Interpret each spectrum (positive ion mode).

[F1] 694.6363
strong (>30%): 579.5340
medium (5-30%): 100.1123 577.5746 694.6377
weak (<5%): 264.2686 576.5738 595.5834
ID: Ion formula probably C43H84NO5+. tR 8.0 min.
Peak assignments: m/z 100.1123 C6H14N+; m/z 577.5746 C42H73+; m/z 579.5340 C37H71O4+; m/z 694.6377 C43H84NO5+ precursor

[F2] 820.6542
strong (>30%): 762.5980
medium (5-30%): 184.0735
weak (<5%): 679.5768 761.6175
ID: Ion formula probably C47H92NNaO6P+. Another ion of the same compound would help confirm this. tR 7.9 min.

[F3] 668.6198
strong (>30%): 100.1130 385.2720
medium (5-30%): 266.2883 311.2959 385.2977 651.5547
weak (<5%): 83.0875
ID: Ion formula probably C41H82NO5+. A better scan would help confirm this. tR 7.9 min.

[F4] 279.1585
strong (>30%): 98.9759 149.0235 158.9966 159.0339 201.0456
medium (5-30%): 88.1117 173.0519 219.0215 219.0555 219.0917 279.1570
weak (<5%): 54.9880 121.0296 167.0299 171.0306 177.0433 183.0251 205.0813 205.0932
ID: Probably not a sample metabolite as such: calcium adduct ion, CaC10H27N2O4+. tR 7.9 min.

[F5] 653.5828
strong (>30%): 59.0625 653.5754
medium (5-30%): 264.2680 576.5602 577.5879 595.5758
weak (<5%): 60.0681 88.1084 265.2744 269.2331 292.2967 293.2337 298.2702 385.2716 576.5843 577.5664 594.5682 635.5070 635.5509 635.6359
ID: Ion formula C39H77N2O5+; adduct and structure open. Another ion of the same compound would help confirm this. tR 8.0 min.

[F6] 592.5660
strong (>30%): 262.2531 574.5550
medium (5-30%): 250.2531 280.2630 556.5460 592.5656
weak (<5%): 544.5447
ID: A weak lead: Cer 38:2;O2, C38H73NO3, [M+H]+. tR 7.5 min.
Peak assignments: m/z 250.2531 C17H32N+; m/z 262.2531 C18H32N+; m/z 280.2630 C18H34NO+; m/z 556.5460 C38H70NO+ (2 H2O lost); m/z 574.5550 C38H72NO2+ (H2O lost); m/z 592.5656 C38H74NO3+ precursor

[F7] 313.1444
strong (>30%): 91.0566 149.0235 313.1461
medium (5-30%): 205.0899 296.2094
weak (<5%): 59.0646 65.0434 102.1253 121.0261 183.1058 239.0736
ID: Likely Benzyl butyl phthalate, CCCCOC(=O)c1ccccc1C(=O)OCc1ccccc1 or a close isomer (C19H20O4, [M+H]+). A better scan would help confirm this. tR 8.1 min.
Peak assignments: m/z 149.0235 C8H5O3+; m/z 313.1461 C19H21O4+ precursor
Candidates for C19H20O4 [M+H]+, with the chance of each: Benzyl butyl phthalate, CCCCOC(=O)c1ccccc1C(=O)OCc1ccccc1: 75%; none of these: 25%

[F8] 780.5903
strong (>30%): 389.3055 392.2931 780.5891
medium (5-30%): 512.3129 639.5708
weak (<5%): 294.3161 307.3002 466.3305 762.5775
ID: A weak lead: PE O-40:5, C45H82NO7P, [M+H]+. tR 7.7 min.
Peak assignments: m/z 307.3002 C21H39O+; m/z 389.3055 C25H41O3+; m/z 512.3129 C27H47NO6P+; m/z 639.5708 C43H75O3+; m/z 762.5775 C45H81NO6P+ (H2O lost); m/z 780.5891 C45H83NO7P+ precursor

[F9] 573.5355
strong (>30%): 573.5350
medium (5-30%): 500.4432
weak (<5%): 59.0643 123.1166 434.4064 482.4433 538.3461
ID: Formula candidates: C37H69N2O2+, score 0.52. If right, neutral C37H68N2O2, [M+H]+. Assuming C37H69N2O2+: fragment formulas: 500.4432 C33H58NO2+, 123.1166 C9H15+. tR 8.0 min.

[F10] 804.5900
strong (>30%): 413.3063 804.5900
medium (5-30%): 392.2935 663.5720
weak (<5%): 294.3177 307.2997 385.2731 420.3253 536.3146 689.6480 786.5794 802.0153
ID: A weak lead: PE O-42:7, C47H82NO7P, [M+H]+. tR 7.6 min.
Peak assignments: m/z 294.3177 C20H40N+; m/z 413.3063 C27H41O3+; m/z 536.3146 C29H47NO6P+; m/z 663.5720 C45H75O3+; m/z 786.5794 C47H81NO6P+ (H2O lost); m/z 804.5900 C47H83NO7P+ precursor

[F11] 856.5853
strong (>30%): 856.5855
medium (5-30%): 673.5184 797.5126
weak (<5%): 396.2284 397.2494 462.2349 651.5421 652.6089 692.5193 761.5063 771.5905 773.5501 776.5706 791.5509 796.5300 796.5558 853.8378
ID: Likely formula C48H84NO8P ([M+Na]+, ion C48H84NNaO8P+). Likely class: Glycerophospholipids. tR 7.9 min.
Peak assignments: m/z 776.5706 C47H80NNaO4P+ (CH4O4 lost); m/z 791.5509 C44H81NaO8P+ (C4H3N lost); m/z 797.5126 C45H75NaO8P+ (C3H9N lost); m/z 856.5855 C48H84NNaO8P+ precursor

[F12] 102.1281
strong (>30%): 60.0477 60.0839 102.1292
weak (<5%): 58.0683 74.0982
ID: Ion formula probably C6H16N+. tR 8.0 min.

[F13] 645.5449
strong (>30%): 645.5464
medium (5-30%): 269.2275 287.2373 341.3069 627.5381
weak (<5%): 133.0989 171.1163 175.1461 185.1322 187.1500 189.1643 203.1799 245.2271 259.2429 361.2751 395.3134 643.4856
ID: Ion formula probably C41H73O5+. tR 8.1 min.
Peak assignments: m/z 189.1643 C14H21+; m/z 203.1799 C15H23+; m/z 259.2429 C19H31+; m/z 269.2275 C20H29+; m/z 287.2373 C20H31O+; m/z 341.3069 C21H41O3+; m/z 361.2751 C23H37O3+; m/z 627.5381 C41H71O4+ (H2O lost); m/z 645.5464 C41H73O5+ precursor

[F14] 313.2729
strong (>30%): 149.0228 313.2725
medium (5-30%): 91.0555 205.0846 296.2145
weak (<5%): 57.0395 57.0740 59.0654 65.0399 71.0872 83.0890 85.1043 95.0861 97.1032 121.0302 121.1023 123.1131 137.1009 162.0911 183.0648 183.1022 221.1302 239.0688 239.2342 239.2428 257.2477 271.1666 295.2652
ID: Ion formula C19H37O3+; adduct and structure open. A better scan would help confirm this. tR 7.9 min.

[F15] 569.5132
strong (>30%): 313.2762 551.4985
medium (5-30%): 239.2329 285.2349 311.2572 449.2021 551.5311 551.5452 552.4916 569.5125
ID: Ion formula probably C35H69O5+. tR 7.9 min.
Peak assignments: m/z 311.2572 C19H35O3+; m/z 313.2762 C19H37O3+; m/z 569.5125 C35H69O5+ precursor

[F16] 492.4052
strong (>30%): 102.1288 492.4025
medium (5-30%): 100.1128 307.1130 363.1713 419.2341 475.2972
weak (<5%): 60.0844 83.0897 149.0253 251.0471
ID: Ion formula probably C30H54NO4+. This spectrum alone may not be enough to confirm it. tR 7.8 min.

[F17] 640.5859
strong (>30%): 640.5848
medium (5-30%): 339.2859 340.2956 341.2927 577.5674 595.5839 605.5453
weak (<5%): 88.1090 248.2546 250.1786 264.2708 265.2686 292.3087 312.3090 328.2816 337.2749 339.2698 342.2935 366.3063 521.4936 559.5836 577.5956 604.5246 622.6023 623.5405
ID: Ion formula C39H78NO5+; adduct and structure open. tR 8.0 min.

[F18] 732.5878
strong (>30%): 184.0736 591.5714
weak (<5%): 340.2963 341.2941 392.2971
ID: Ion formula probably C41H83NO7P+. tR 7.9 min.
Peak assignments: m/z 184.0736 C5H15NO4P+; m/z 591.5714 C39H75O3+

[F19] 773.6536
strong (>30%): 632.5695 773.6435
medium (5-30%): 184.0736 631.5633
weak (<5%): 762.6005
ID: Ion formula C44H90N2O6P+; adduct and structure open. tR 7.6 min.

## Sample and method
Source: Mus musculus
Run details: genotype: db/m; enos background: +/+; health: control; material: retina
Study: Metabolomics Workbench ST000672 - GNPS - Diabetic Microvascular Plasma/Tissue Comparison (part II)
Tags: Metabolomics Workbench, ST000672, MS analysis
